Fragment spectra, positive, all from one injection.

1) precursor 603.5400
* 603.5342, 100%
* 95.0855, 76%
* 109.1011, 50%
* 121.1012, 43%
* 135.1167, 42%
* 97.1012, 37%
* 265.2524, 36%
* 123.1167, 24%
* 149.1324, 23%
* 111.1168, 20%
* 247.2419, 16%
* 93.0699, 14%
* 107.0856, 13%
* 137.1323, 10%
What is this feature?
Candidate ion formulas, none certain: C33H71N4O5+, score 0.10. Fragments with one fitting formula: 149.1324 C11H17+, 137.1323 C10H17+, 135.1167 C10H15+, 123.1167 C9H15+, 121.1012 C9H13+, 111.1168 C8H15+, 109.1011 C8H13+, 107.0856 C8H11+, 97.1012 C7H13+, 95.0855 C7H11+, 93.0699 C7H9+. Eluted at 3360 s.

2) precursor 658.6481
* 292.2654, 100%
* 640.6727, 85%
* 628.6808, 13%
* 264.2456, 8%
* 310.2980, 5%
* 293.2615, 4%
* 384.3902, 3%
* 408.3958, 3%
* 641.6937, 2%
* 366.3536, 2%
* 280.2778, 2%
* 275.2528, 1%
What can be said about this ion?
Composition C44H84NO2+; not identified further. This scan alone may not settle the call. Eluted at 3599 s.

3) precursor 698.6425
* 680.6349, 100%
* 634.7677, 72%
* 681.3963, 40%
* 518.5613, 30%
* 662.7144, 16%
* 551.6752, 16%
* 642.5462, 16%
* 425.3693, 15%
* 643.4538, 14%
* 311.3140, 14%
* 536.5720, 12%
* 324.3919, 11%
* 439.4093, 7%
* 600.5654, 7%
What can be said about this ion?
Best ion formula, uncertain: C46H84NO3+. Eluted at 3625 s.

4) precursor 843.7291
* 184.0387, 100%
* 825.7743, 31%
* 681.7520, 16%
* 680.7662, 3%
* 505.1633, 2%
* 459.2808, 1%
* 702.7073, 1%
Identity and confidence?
Best ion formula, uncertain: C49H100N2O6P+. Eluted at 3718 s.

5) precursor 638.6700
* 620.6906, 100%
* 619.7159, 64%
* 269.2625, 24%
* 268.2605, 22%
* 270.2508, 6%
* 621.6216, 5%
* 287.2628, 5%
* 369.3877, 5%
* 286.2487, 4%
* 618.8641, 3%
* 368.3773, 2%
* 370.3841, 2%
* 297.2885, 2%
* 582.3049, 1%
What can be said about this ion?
Reads as inorganic or metal-containing ion. This scan alone may not settle the call. Eluted at 3781 s.

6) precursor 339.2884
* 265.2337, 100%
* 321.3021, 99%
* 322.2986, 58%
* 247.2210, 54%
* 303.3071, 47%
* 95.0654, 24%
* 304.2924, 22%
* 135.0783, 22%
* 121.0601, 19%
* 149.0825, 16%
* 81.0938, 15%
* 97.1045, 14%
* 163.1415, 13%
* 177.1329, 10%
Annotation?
Composition C21H39O3+; not identified further. This scan alone may not settle the call. Much of the strong signal is not assigned to this ion. Eluted at 3993 s.

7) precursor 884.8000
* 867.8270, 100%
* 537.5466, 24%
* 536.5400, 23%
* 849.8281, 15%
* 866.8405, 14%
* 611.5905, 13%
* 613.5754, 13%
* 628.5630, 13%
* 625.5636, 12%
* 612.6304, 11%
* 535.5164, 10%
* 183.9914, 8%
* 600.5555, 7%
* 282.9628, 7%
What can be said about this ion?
Best ion formula, uncertain: C57H104NO5+. What was isolated is the M+2 isotope of that ion. Eluted at 4095 s.

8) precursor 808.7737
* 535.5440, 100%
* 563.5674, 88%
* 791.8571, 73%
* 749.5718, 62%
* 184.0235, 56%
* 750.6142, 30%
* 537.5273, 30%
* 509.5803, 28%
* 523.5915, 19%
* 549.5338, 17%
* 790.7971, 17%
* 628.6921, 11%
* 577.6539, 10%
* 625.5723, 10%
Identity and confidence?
Best ion formula, uncertain: C51H102NO5+. Eluted at 4181 s.

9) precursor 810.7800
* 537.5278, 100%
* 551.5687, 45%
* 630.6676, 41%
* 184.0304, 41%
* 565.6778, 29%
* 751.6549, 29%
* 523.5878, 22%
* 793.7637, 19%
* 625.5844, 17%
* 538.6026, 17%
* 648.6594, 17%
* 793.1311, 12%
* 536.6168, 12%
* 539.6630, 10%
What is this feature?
Best ion formula, uncertain: C51H102NO5+. What was isolated is the M+2 isotope of that ion. Eluted at 4205 s.

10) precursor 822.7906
* 549.5452, 100%
* 523.4925, 55%
* 577.5519, 51% <C38H73O3+>
* 551.5487, 39%
* 805.7405, 19%
* 537.5217, 14% <C35H69O3+>
* 184.0059, 12%
* 563.5459, 12%
* 804.6833, 5%
* 681.6596, 4%
* 550.5239, 3%
* 535.6042, 3%
* 521.5360, 3%
* 637.6311, 2%
What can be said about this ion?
Best ion formula, uncertain: C52H104NO5+. Eluted at 4238 s.

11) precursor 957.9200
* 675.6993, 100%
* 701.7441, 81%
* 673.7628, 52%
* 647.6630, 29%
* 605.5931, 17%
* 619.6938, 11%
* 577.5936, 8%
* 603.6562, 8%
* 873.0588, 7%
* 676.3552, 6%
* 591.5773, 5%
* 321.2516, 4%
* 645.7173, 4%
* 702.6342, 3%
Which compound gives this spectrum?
Best ion formula, uncertain: C63H121O5+. Eluted at 4525 s.

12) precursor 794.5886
* 653.6602, 100%
* 523.5692, 76%
* 184.0068, 75%
* 735.5240, 60%
* 549.5084, 31%
* 521.5296, 29% <C35H69O2+>
* 537.4834, 23%
* 777.6800, 18%
* 495.4670, 18%
* 551.6666, 13%
* 535.5516, 11%
* 522.5747, 11%
* 464.3303, 9%
* 457.3166, 9% <C25H45O7+>
Best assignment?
Best ion formula, uncertain: C42H85NO10P+. Eluted at 4807 s.

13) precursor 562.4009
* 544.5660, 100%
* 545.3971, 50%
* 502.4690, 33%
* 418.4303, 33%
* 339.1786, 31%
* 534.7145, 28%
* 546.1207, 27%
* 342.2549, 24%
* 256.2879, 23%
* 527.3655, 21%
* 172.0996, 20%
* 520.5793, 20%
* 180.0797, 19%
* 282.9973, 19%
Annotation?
Neutral losses: H2O + NH3 to 527.3655. Eluted at 4942 s.

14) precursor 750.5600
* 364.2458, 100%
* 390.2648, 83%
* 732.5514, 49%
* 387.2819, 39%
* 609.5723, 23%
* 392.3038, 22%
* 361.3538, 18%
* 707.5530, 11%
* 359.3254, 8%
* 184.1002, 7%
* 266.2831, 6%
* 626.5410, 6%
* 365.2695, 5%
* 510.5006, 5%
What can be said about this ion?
Neutral losses: H2O to 732.5514, HNCO to 707.5530. Eluted at 5159 s.

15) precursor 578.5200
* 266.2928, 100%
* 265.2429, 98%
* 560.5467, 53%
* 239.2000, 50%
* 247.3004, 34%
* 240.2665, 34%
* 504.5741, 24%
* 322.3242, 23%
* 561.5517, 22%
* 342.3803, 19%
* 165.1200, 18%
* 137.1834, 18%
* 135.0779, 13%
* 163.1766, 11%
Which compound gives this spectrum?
Not annotated. Eluted at 5405 s.

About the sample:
Organism or sample type: Homo sapiens
Acquired on: LTQ Orbitrap Velos
Preparation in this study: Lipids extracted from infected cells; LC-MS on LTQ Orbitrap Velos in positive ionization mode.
Sample: strain: 2B4; dose: MOI 5; material: cells; treatment: mock infection; time: 72 h post-infection; method: lipidomics, positive ionization, LTQ Orbitrap Velos
Dataset: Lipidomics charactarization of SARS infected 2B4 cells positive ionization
Tags: proteomics
MassIVE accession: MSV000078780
